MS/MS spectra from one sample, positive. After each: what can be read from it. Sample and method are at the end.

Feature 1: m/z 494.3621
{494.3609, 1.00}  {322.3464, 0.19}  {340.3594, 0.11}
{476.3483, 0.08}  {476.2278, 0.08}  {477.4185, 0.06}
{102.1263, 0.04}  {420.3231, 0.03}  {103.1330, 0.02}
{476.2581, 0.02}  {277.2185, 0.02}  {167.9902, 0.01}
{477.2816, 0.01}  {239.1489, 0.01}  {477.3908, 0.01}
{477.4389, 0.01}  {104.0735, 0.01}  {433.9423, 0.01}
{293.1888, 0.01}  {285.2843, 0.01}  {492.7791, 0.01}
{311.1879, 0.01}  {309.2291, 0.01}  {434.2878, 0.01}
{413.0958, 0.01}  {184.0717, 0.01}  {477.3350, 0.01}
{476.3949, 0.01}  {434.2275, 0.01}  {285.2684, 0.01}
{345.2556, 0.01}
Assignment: Ion formula C25H53NO6P+; adduct and structure open. This scan alone may not settle the call. Eluted at 3.9 min.

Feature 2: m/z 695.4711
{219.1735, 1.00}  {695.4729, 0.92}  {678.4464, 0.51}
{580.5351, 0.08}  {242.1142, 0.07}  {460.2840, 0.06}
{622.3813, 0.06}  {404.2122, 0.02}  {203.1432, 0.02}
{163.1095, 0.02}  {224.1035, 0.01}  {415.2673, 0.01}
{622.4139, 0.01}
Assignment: Ion formula probably C40H63N4O6+. Eluted at 4.0 min.
Peak formulas, by exact mass: 219.1735 C15H23O+; 242.1142 C10H16N3O4+; 460.2840 C30H38NO3+; 622.3813 C36H52N3O6+ (loss of C4H11N); 678.4464 C40H60N3O6+ (loss of NH3); 695.4729 C40H63N4O6+ precursor

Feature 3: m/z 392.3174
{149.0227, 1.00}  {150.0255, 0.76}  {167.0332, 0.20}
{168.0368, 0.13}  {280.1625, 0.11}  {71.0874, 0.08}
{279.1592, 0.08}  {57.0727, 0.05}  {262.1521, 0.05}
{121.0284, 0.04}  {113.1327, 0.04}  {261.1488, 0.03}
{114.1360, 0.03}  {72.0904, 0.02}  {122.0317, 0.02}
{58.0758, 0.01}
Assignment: Ion formula probably C24H42NO3+. The call may need more than this one scan. Some main peaks are unassigned, so the spectrum may be mixed. Eluted at 4.1 min.

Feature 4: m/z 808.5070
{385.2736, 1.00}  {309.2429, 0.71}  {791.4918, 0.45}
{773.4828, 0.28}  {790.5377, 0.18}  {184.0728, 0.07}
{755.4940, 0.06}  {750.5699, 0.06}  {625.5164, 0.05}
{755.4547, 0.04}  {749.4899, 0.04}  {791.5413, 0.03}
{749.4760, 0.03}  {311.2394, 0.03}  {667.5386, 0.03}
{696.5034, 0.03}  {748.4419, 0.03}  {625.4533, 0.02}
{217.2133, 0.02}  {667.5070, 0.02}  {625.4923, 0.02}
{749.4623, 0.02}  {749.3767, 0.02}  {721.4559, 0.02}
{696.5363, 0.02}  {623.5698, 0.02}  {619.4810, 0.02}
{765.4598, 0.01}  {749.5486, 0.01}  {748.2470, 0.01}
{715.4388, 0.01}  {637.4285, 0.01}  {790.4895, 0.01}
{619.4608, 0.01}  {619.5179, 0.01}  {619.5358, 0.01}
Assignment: Ion formula probably C44H75NO10P+. Eluted at 4.5 min.
Peak formulas, by exact mass: 184.0728 C5H15NO4P+; 309.2429 C19H33O3+; 385.2736 C25H37O3+; 625.5164 C41H69O4+

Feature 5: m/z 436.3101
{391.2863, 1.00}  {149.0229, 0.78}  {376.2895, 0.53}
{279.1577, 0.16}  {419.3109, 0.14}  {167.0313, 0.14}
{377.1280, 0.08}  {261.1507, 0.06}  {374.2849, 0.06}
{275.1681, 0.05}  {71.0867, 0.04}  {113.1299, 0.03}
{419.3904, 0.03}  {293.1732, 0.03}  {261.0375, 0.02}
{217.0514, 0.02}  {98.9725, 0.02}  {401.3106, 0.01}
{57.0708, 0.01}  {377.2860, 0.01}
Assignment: Precursor loses CH3NO to 391.2863, C2H4O2 to 376.2895. Candidate ion formulas, none certain: C22H46NO5S+ 0.48. Eluted at 4.5 min.

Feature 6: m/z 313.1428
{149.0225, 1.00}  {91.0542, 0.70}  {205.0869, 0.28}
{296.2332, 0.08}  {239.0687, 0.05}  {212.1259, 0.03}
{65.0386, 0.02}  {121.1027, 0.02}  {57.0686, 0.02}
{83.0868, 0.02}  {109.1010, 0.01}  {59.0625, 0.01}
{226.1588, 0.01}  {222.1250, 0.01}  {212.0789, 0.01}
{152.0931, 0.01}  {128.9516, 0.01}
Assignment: [M+H]+ of C19H20O4; probably Benzyl butyl phthalate, CCCCOC(=O)c1ccccc1C(=O)OCc1ccccc1 or a near isomer. Likely class: Benzene and substituted derivatives. Eluted at 4.5 min.
Structure candidates for C19H20O4 [M+H]+, most likely first: 0.45 Benzyl butyl phthalate, CCCCOC(=O)c1ccccc1C(=O)OCc1ccccc1; 0.55 something else
Peak formulas, by exact mass: 91.0542 C7H7+; 149.0225 C8H5O3+; 205.0869 C12H13O3+; 239.0687 C15H11O3+ (loss of C4H10O)

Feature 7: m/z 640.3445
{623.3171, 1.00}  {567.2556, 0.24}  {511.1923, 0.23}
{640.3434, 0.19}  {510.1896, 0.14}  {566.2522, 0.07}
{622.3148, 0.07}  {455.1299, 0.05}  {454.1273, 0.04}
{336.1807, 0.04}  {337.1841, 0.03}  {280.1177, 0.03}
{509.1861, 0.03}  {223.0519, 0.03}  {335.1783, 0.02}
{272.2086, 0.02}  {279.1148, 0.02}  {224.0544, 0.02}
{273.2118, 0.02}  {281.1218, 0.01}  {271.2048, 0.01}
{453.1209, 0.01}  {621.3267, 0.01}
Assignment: Precursor loses NH3 to 623.3171. Eluted at 4.7 min.

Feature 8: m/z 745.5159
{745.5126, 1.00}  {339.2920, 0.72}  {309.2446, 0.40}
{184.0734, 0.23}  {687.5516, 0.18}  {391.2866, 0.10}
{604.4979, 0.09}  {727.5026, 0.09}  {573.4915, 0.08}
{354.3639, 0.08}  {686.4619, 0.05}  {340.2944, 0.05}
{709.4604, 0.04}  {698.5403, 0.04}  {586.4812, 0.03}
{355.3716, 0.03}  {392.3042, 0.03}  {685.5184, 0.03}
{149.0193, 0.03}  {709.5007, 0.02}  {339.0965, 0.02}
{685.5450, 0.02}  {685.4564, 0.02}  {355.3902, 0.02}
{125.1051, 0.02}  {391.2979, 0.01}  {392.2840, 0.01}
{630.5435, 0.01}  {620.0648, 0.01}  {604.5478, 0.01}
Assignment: Precursor loses H2O to 727.5026, C2H8NO4P to 604.4979. Eluted at 5.0 min.

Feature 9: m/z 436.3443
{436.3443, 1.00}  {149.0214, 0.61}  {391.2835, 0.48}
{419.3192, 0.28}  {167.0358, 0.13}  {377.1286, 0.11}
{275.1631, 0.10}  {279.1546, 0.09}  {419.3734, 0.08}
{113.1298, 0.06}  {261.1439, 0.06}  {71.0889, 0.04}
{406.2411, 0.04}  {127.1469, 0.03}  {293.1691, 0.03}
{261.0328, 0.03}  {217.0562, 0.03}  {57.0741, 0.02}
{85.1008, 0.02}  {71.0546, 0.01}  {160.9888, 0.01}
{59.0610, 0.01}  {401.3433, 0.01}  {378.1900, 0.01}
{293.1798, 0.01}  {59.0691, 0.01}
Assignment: Ion formula probably C26H46NO4+. This scan alone may not settle the call. Eluted at 5.0 min.

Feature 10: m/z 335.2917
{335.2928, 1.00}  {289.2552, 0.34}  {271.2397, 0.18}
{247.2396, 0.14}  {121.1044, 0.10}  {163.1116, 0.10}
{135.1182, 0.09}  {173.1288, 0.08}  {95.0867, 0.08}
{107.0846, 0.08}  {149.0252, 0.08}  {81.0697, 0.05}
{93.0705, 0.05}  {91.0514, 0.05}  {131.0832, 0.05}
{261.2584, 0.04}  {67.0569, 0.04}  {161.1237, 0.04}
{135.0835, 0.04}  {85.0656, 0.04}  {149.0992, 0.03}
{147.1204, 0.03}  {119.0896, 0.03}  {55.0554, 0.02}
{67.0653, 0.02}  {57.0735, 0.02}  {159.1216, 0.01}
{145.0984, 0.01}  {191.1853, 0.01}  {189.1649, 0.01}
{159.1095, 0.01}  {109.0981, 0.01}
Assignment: Small ions: 107.0846 C8H11+, 93.0705 C7H9+, 85.0656 C5H9O+, 81.0697 C6H9+. Eluted at 5.1 min.

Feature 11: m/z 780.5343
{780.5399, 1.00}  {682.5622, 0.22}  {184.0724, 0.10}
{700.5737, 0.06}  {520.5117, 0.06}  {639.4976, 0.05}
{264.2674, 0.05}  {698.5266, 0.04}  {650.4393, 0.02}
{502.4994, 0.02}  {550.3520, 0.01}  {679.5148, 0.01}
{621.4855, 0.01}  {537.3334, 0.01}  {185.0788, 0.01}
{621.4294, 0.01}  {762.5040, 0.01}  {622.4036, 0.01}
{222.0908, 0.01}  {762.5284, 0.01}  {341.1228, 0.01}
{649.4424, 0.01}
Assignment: Precursor loses SO3 to 700.5737. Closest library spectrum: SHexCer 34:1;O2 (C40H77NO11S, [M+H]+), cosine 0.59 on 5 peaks; too weak to name it. Eluted at 5.1 min.

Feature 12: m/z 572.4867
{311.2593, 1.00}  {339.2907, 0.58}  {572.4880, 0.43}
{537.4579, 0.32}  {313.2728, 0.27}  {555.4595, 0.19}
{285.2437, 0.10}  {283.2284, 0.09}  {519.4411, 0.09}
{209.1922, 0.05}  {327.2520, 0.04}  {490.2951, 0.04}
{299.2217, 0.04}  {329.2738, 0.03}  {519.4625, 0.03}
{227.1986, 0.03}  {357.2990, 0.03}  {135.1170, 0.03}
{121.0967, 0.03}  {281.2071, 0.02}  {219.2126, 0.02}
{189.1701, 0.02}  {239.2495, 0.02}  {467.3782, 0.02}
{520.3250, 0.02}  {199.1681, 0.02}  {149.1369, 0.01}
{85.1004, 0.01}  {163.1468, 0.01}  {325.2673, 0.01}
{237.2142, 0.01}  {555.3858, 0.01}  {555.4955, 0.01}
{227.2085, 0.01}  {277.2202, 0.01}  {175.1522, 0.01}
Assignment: Ion formula probably C33H66NO6+. Eluted at 5.2 min.
Peak formulas, by exact mass: 285.2437 C17H33O3+; 311.2593 C19H35O3+; 313.2728 C19H37O3+; 327.2520 C19H35O4+; 339.2907 C21H39O3+; 519.4411 C33H59O4+ (loss of 2 H2O + NH3); 555.4595 C33H63O6+ (loss of NH3); 572.4880 C33H66NO6+ precursor

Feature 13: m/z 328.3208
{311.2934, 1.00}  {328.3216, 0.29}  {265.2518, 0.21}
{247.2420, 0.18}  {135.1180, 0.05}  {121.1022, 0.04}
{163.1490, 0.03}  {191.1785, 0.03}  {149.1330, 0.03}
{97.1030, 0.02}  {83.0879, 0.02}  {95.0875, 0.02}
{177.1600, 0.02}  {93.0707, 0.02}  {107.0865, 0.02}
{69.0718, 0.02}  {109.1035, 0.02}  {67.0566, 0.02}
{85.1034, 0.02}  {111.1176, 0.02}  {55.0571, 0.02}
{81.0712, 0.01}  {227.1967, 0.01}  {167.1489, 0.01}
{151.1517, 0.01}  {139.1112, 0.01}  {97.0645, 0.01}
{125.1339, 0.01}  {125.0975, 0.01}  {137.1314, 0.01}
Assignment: Likely the lipid FA 18:1 ethyl ester (C20H38O2, [M+NH4]+). Eluted at 5.3 min.
Peak formulas, by exact mass: 247.2420 C18H31+ (loss of C2H11NO2); 265.2518 C18H33O+ (loss of C2H9NO); 311.2934 C20H39O2+ (loss of NH3); 328.3216 C20H42NO2+ precursor

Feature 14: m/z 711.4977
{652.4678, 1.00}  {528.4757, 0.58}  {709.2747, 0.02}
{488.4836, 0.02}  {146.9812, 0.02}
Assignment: Ion formula probably C42H67N2O7+. This ion alone may not settle the call. Eluted at 5.4 min.
Peak formulas, by exact mass: 528.4757 C35H62NO2+; 652.4678 C41H64O6+•

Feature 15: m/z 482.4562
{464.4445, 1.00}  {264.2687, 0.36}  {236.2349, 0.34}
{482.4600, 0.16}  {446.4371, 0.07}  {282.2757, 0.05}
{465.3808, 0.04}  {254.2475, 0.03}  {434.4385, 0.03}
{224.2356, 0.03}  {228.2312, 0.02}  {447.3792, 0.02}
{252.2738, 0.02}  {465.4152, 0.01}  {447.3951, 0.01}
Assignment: A weak lead: Cer 30:1;O2, C30H59NO3, [M+H]+. Eluted at 5.5 min.
Peak formulas, by exact mass: 264.2687 C18H34N+; 446.4371 C30H56NO+ (loss of 2 H2O); 464.4445 C30H58NO2+ (loss of H2O); 482.4600 C30H60NO3+ precursor

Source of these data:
Source: Homo sapiens
Genotype: TM6SF2 knockdown (shRNA)
Dose: 200 µM oleate for 24 h
Medium: delipidated serum DMEM
Material: HuH-7_Lok liver cell line cells
Strain: HuH-7_Lok
Treatment: BSA-oleate
Project: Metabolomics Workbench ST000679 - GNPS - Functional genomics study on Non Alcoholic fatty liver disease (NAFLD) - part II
